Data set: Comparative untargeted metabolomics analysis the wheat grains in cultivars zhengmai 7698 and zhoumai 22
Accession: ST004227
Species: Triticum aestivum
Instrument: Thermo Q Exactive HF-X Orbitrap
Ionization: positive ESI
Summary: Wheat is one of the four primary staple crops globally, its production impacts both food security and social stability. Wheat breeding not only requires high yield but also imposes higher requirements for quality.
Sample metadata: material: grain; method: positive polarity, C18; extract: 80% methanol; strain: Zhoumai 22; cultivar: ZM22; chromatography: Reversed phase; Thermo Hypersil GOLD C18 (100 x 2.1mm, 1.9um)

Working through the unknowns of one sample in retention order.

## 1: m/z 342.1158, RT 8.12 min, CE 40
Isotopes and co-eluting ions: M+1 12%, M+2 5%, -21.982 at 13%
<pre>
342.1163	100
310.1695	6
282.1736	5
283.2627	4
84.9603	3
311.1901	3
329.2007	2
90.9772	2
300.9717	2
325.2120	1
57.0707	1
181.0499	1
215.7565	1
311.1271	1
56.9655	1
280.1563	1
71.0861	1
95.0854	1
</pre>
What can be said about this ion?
Small ions: 95.0854 C7H11+, 71.0861 C5H11+, 57.0707 C4H9+. No formula scored well. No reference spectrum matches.

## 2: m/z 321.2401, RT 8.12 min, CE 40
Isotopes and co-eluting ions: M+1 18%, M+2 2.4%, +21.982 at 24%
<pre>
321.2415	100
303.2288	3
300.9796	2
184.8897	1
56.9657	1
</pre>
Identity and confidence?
Best ion formula, uncertain: C18H34NaO3+. May be an in-source fragment.

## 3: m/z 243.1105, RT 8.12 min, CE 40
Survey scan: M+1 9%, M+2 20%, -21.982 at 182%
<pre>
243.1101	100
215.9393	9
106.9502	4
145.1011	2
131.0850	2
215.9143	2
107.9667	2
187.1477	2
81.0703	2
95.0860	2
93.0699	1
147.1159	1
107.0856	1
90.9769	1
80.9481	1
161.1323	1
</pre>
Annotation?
The ion is C12H16N2NaO2+. Another ion of the same compound would help confirm this.

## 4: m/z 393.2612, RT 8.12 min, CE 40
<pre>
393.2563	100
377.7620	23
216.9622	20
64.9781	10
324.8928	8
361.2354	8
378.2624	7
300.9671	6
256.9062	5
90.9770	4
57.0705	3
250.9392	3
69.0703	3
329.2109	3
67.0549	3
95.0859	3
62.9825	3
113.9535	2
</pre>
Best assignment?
Losses from the precursor: CH4O to 361.2354. Small ions: 95.0859 C7H11+, 69.0703 C5H9+, 67.0549 C5H7+, 57.0705 C4H9+. No formula scored well. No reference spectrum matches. The spectrum may be mixed.

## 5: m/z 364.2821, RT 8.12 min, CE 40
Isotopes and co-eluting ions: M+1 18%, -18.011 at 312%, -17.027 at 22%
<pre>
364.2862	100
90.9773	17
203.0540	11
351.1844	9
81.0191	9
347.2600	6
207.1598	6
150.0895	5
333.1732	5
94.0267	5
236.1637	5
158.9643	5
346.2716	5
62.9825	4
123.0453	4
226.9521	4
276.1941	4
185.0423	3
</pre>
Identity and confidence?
Losses from the precursor: H2O to 346.2716. No formula scored well. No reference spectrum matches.

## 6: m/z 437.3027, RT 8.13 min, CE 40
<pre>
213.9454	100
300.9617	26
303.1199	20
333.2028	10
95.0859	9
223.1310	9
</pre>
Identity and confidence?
The ion is C27H42NaO3+. Another ion of the same compound would help confirm this. The spectrum may be mixed.

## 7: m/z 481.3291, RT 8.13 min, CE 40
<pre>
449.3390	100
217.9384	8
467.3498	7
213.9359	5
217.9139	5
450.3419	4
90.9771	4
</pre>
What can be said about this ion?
Ranked ion formulas (unconfirmed): C24H50O7P+ (31% of fragment height). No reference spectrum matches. The spectrum may be mixed.

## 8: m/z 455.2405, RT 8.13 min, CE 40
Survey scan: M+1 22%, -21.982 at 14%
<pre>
455.2401	100 (C25H36NaO6+ precursor)
153.0160	13 (C5H6NaO4+)
300.9717	5
81.0708	2 (C6H9+)
64.9782	1
55.0549	1 (C4H7+)
97.0654	1 (C6H9O+)
105.0700	1 (C8H9+)
121.1011	1 (C9H13+)
57.0706	1 (C4H9+)
95.0861	1 (C7H11+)
154.9415	1
366.9884	1
58.0336	1
207.9679	1
160.0786	1
265.9710	1
132.9361	1
</pre>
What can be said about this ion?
Likely formula C25H36O6 ([M+Na]+, ion C25H36NaO6+). Class: Prenol lipids. (p = 0.74)
